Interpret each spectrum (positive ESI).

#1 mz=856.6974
397.379 (100) "C29H49+"
392.250 (38)
184.075 (24) "C12H10NO+"
407.281 (14) "C24H39O5+"
395.367 (12) "C29H47+"
398.387 (11)
301.293 (10)
371.252 (10)
355.255 (9)
694.678 (8)
677.654 (8) "C48H85O+"
676.652 (7)
389.266 (7) "C24H37O4+"
714.658 (7)
175.158 (6)
184.057 (6)
161.124 (6)
151.153 (5)
203.183 (5)
396.374 (5)
294.240 (5) "C18H32NO2+"
315.321 (5)
Result: Ion formula probably C53H94NO7+. Class: Steroids and steroid derivatives. Estimated probability 0.75. RT = 6.1 min Energy setting: 20.

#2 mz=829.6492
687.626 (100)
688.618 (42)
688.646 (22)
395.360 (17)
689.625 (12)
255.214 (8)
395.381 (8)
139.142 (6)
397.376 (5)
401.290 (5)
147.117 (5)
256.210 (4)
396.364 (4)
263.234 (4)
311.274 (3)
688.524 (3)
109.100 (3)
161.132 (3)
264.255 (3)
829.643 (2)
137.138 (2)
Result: Ion formula probably C47H91NO8P+. Class: Glycerophospholipids. What was isolated is the M+1 isotope of that ion. Estimated probability 0.89. RT = 6.1 min Energy setting: 20.

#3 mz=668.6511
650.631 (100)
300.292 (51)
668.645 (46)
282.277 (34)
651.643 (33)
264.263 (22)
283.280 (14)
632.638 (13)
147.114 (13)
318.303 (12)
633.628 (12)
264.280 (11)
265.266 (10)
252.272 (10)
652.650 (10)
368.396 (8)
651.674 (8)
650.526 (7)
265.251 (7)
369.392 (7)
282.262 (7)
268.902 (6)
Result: Ion formula C42H86NO4+; adduct and structure open. A better scan would help confirm this. RT = 6.1 min Energy setting: 20.

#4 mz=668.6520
650.636 (100)
668.656 (73) "precursor"
300.290 (50) "C18H38NO2+"
282.274 (45)
651.654 (35)
651.630 (22) "C42H83O4+ loss of NH3"
264.269 (18) "C18H34N+"
632.639 (18) "C42H82NO2+ loss of 2 H2O"
652.642 (12)
368.390 (12) "C24H50NO+"
265.254 (11) "C18H33O+"
264.259 (11)
301.300 (9)
652.669 (8)
252.270 (8) "C17H34N+"
318.309 (7)
652.514 (7)
369.389 (6)
652.327 (6)
266.253 (5)
123.115 (4) "C9H15+"
302.304 (4)
Result: Ion formula C42H86NO4+; adduct and structure open. Class: Sphingolipids. Estimated probability 1.00. RT = 6.1 min Energy setting: 20.

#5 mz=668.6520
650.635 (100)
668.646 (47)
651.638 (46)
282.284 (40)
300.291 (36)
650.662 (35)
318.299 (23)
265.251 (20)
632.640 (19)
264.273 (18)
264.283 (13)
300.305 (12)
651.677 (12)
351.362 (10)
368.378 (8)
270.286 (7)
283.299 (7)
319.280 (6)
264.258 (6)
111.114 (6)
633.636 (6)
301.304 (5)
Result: Ion formula probably C42H86NO4+. RT = 6.1 min Energy setting: 20.

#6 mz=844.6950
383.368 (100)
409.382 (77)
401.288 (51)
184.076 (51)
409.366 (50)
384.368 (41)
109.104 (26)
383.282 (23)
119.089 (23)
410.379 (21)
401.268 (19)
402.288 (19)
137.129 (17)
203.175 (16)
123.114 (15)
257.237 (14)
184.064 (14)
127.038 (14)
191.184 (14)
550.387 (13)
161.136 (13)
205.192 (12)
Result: Not annotated. RT = 6.1 min Energy setting: 20.

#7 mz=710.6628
692.654 (100) "C44H86NO4+ loss of H2O"
693.662 (55)
280.261 (43) "C18H34NO+"
710.665 (40) "precursor"
262.254 (31) "C18H32N+"
298.268 (28)
674.646 (21) "C44H84NO3+ loss of 2 H2O"
262.243 (16)
263.255 (14)
694.654 (10)
245.225 (9) "C18H29+"
675.658 (7)
263.228 (7)
316.285 (6) "C18H38NO3+"
109.101 (5) "C8H13+"
656.654 (5) "C41H86NO4+ loss of C3H2O"
416.878 (4)
698.336 (4)
412.401 (4)
135.106 (4)
656.628 (4)
597.480 (4)
Result: C44H88NO5+; most likely C44H87NO5 as [M+H]+. No structure assigned. Class: Sphingolipids. Estimated probability 0.96. RT = 6.2 min Energy setting: 20.

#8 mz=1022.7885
415.274 (100)
415.256 (85) "C18H39O10+"
239.238 (72) "C16H31O+"
416.271 (48)
397.241 (43)
313.276 (38)
573.484 (27) "C37H65O4+"
573.436 (24) "C32H61O8+"
237.215 (18)
335.239 (18) "C24H31O+"
261.217 (15)
331.268 (14)
314.273 (14)
335.257 (11) "C21H35O3+"
313.257 (10)
240.242 (9)
337.262 (9)
397.279 (9) "C19H41O8+"
237.226 (9)
380.250 (8)
141.018 (7) "C6H5O4+"
549.517 (7)
Result: Ion formula C59H108NO12+; adduct and structure open. Class: Organooxygen compounds. A better scan would help confirm this. Estimated probability 0.95. RT = 6.2 min Energy setting: 20.

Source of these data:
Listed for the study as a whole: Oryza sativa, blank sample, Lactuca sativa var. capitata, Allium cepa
Instrument: Waters Xevo G2 Q-Tof
Sample metadata: tissue: leaf, stem; cultivar: Early income; growth med: soil (Bonsol II, promix and vermiculite)
Project: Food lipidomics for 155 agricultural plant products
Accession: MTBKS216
